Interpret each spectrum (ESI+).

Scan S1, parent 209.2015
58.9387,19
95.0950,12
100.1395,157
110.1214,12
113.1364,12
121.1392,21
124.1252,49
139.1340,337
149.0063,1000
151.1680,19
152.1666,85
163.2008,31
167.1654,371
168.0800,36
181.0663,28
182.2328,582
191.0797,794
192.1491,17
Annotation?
Ion formula probably C13H25N2+. This scan alone may not settle the call. Much of the strong signal is not assigned to this ion. RT 29.1 min.

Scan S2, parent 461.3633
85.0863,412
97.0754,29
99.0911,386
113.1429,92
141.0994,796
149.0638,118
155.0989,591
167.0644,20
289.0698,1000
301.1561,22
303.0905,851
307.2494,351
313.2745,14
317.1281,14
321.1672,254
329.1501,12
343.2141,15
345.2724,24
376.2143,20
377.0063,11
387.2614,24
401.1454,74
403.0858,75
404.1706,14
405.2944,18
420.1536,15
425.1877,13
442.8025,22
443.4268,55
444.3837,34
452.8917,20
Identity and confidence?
Ion formula probably C29H49O4+. Another ion of the same compound would help confirm this. Much of the strong signal is not assigned to this ion. RT 29.1 min.

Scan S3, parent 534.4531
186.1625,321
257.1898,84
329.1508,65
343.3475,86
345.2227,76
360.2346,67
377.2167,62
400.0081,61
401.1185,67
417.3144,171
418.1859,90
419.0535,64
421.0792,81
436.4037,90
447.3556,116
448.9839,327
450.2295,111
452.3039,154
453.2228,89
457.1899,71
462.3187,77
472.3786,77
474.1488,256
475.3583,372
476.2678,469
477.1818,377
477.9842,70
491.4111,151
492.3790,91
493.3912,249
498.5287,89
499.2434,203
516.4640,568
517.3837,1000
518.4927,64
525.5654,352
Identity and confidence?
Ion formula probably C33H60NO4+. This scan alone may not settle the call. Much of the strong signal is not assigned to this ion. RT 29.2 min.

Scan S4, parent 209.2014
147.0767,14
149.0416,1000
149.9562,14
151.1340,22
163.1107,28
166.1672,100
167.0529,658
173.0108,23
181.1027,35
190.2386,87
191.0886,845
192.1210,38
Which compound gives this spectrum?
Reads as siloxane background ion. This scan alone may not settle the call. RT 29.3 min.

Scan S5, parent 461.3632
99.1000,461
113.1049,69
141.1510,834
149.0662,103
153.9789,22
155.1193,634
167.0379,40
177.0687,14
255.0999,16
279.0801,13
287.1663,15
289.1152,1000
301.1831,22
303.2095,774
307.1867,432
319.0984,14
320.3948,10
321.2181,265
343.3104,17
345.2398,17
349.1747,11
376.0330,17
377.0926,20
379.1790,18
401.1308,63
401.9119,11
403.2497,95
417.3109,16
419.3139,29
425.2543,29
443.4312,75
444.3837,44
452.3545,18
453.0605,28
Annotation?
Ion formula probably C29H49O4+. Another ion of the same compound would help confirm this. Much of the strong signal is not assigned to this ion. RT 29.3 min.

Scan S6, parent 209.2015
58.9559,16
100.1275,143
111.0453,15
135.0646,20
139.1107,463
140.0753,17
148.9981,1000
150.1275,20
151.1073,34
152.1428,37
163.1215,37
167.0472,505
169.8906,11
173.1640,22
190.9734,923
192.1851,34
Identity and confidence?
Ion formula probably C13H25N2+. This scan alone may not settle the call. Much of the strong signal is not assigned to this ion. RT 29.5 min.

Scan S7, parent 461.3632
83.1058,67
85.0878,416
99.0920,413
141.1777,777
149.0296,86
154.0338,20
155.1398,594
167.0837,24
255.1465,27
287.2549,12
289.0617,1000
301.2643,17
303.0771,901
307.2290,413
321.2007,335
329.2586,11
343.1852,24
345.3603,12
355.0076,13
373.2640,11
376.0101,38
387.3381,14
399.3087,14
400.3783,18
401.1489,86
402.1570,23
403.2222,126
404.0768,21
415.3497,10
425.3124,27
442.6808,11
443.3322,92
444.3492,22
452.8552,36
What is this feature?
Ion formula probably C29H49O4+. Another ion of the same compound would help confirm this. Much of the strong signal is not assigned to this ion. RT 29.5 min.

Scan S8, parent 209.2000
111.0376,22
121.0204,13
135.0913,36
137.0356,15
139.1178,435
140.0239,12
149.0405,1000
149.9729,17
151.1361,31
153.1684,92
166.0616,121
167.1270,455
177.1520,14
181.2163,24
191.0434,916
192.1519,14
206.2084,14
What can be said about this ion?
Ion formula probably C13H25N2+. This scan alone may not settle the call. Much of the strong signal is not assigned to this ion. RT 29.6 min.

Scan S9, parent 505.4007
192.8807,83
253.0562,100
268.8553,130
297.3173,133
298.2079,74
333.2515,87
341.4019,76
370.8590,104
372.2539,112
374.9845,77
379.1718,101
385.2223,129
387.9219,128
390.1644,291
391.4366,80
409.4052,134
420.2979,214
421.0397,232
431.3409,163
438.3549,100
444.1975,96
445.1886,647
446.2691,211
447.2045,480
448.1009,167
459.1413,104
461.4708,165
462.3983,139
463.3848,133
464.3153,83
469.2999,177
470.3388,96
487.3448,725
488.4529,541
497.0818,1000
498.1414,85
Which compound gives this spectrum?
Ion formula probably C30H53N2O4+. This scan alone may not settle the call. Much of the strong signal is not assigned to this ion. RT 29.8 min.

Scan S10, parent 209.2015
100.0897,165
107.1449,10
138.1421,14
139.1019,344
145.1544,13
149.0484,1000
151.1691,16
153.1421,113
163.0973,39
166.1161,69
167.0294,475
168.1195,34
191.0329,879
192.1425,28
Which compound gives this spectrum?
Composition C13H25N2+; not identified further. This scan alone may not settle the call. Much of the strong signal is not assigned to this ion. RT 29.8 min.

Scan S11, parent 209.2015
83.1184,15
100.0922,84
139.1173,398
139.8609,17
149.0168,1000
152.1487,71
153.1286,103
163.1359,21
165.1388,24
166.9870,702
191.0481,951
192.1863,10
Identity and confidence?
Reads as siloxane background ion. This scan alone may not settle the call. RT 30.2 min.

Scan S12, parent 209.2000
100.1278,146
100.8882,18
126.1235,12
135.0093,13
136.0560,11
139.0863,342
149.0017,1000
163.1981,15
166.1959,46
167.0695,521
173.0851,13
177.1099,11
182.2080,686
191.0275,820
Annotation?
Reads as siloxane background ion. This scan alone may not settle the call. RT 30.5 min.

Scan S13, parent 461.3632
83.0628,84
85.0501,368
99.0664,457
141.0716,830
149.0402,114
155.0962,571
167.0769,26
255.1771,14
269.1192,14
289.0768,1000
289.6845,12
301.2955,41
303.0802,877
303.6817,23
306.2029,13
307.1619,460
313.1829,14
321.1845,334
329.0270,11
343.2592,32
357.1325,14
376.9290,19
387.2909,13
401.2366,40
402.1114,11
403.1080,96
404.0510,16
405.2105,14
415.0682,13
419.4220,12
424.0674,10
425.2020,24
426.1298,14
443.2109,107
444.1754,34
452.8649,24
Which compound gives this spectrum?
Ion formula probably C29H49O4+. Another ion of the same compound would help confirm this. Much of the strong signal is not assigned to this ion. RT 30.5 min.

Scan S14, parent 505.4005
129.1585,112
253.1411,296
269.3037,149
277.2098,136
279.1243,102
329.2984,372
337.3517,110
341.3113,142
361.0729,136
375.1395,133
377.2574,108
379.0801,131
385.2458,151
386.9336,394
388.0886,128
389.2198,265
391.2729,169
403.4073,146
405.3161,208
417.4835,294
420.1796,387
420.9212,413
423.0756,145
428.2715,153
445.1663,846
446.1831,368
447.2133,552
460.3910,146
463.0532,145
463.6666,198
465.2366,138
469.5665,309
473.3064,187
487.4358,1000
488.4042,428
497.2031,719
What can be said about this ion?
Ion formula probably C30H53N2O4+. This scan alone may not settle the call. RT 30.7 min.

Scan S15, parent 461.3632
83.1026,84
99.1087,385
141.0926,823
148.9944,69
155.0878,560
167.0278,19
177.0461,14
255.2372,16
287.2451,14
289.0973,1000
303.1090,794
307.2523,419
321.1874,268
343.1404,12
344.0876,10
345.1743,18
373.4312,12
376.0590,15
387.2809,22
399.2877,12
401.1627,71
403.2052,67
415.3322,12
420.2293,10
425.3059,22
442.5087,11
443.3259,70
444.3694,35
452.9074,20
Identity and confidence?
Ion formula probably C29H49O4+. Another ion of the same compound would help confirm this. Much of the strong signal is not assigned to this ion. RT 30.7 min.

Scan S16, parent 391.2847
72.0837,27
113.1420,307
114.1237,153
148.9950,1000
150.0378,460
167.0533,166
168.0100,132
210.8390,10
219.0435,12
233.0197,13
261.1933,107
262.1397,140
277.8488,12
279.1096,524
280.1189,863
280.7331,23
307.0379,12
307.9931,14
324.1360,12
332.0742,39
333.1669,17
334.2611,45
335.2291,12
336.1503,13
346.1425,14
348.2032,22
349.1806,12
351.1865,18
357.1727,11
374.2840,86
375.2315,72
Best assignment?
Ion formula probably C24H39O4+. This scan alone may not settle the call. Much of the strong signal is not assigned to this ion. RT 30.7 min.

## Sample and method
Acquired on: LTQ Velos ETD
Method: LC-MS/MS lipidomics, positive mode
Run type: blank
Project: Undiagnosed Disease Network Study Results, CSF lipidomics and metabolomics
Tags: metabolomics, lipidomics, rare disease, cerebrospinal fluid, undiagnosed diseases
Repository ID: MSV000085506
